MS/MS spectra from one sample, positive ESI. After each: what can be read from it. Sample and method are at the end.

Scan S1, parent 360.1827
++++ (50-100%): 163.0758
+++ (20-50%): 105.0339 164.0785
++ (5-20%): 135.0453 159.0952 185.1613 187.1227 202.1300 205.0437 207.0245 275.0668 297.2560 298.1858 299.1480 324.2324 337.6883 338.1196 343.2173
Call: Ion formula probably C20H26NO5+. Retention time: 138 s.
Peaks: m/z 105.0339 C7H5O+; m/z 163.0758 C10H11O2+ (C10H15NO3 lost)

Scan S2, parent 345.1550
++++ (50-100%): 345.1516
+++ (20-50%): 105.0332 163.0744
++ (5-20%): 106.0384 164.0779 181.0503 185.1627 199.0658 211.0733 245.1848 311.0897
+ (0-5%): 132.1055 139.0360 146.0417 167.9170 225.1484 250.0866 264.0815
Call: Ion formula probably C14H26NaO8+. This ion alone may not settle the call. Retention time: 156 s.
Peaks: m/z 105.0332 C7H5O+; m/z 139.0360 C5H8NaO3+; m/z 163.0744 C10H11O2+ (C4H15NaO6 lost); m/z 181.0503 C9H9O4+ (C5H17NaO4 lost); m/z 225.1484 C13H21O3+ (CH5NaO5 lost); m/z 345.1516 C14H26NaO8+ precursor

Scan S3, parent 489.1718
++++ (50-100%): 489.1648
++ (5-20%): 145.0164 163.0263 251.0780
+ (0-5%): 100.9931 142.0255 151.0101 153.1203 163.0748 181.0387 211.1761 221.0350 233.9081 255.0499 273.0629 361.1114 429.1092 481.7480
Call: Composition C20H34KO11+; not identified further. This ion alone may not settle the call. Retention time: 204 s.

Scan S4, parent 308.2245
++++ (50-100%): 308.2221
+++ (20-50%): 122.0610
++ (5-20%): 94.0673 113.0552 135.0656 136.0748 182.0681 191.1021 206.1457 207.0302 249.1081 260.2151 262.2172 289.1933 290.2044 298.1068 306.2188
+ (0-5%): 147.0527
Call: Ion formula probably C18H30NO3+. A better scan would help confirm this. Retention time: 215 s.

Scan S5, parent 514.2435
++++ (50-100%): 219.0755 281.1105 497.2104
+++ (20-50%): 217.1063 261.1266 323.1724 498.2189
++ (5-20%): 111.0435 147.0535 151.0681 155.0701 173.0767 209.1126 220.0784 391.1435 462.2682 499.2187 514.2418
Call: Ion formula probably C23H36N3O10+. A better scan would help confirm this. Retention time: 236 s.
Peaks: m/z 111.0435 C6H7O2+; m/z 147.0535 C8H7N2O+; m/z 155.0701 C8H11O3+; m/z 209.1126 C7H17N2O5+; m/z 217.1063 C10H17O5+; m/z 219.0755 C11H11N2O3+; m/z 261.1266 C19H17O+; m/z 281.1105 C13H17N2O5+; m/z 323.1724 C20H23N2O2+ (C3H13NO8 lost); m/z 497.2104 C23H33N2O10+ (NH3 lost); m/z 514.2418 C23H36N3O10+ precursor

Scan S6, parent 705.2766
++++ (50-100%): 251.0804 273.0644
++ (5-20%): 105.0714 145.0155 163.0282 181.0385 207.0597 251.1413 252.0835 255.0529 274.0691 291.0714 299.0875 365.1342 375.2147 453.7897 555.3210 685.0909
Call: Ion formula probably C30H50KO16+. This ion alone may not settle the call. Retention time: 246 s.
Peaks: m/z 181.0385 C11H10K+; m/z 251.0804 C15H16KO+; m/z 255.0529 C17H12K+; m/z 273.0644 C17H14KO+; m/z 291.0714 C11H15O9+

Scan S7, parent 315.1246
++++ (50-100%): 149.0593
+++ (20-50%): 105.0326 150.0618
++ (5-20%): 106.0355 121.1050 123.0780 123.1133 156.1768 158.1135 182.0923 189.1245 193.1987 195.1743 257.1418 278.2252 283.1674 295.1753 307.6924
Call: Ion formula probably C18H19O5+. A better scan would help confirm this. Much of the strong signal is not assigned to this ion. Retention time: 256 s.

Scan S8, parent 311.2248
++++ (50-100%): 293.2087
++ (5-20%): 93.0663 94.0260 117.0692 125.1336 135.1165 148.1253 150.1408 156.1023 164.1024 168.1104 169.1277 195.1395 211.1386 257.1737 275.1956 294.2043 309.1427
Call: Ion C18H31O4+, likely [M+H]+ of C18H30O4; structure open. Retention time: 339 s.
Peaks: m/z 117.0692 C9H9+ (C9H22O4 lost); m/z 125.1336 C9H17+ (C9H14O4 lost); m/z 135.1165 C10H15+ (C8H16O4 lost); m/z 257.1737 C14H25O4+ (C4H6 lost); m/z 293.2087 C18H29O3+ (H2O lost)

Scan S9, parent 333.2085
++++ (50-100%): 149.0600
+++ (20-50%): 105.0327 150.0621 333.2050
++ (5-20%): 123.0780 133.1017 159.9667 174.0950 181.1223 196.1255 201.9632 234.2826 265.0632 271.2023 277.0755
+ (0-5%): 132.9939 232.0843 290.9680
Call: Ion formula probably C20H29O4+. A better scan would help confirm this. Retention time: 340 s.
Peaks: m/z 105.0327 C7H5O+; m/z 123.0780 C8H11O+; m/z 133.1017 C10H13+; m/z 149.0600 C9H9O2+ (C11H20O2 lost); m/z 181.1223 C11H17O2+ (C9H12O2 lost); m/z 271.2023 C19H27O+ (CH2O3 lost); m/z 333.2050 C20H29O4+ precursor

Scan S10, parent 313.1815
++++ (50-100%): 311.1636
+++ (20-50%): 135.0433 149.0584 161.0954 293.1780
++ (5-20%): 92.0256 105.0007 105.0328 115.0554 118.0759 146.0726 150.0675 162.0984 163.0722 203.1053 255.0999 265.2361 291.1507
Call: Ion formula probably C20H25O3+. A better scan would help confirm this. Retention time: 432 s.
Peaks: m/z 105.0328 C7H5O+; m/z 115.0554 C9H7+ (C11H18O3 lost); m/z 135.0433 C8H7O2+ (C12H18O lost); m/z 149.0584 C9H9O2+ (C11H16O lost); m/z 161.0954 C11H13O+ (C9H12O2 lost); m/z 203.1053 C13H15O2+ (C7H10O lost); m/z 255.0999 C16H15O3+ (C4H10 lost)

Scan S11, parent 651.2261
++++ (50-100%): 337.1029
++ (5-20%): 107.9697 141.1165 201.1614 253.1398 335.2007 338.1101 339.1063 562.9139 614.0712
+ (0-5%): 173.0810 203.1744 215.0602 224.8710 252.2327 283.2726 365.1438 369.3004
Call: Ion formula probably C36H36NaO10+. Retention time: 517 s.
Peaks: m/z 173.0810 C8H13O4+

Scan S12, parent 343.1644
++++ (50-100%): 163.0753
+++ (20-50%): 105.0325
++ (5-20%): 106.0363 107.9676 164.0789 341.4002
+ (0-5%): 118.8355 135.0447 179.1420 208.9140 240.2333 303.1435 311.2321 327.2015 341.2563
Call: Ion formula probably C19H23N2O4+. A better scan would help confirm this. Retention time: 576 s.
Peaks: m/z 105.0325 C7H5O+; m/z 163.0753 C10H11O2+ (C9H12N2O2 lost)

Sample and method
Sample origin: Homo sapiens
MS platform: maXis
Study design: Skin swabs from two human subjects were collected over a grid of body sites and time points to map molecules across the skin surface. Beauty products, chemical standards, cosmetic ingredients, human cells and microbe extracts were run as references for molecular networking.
Run details: material: skin swab
Project: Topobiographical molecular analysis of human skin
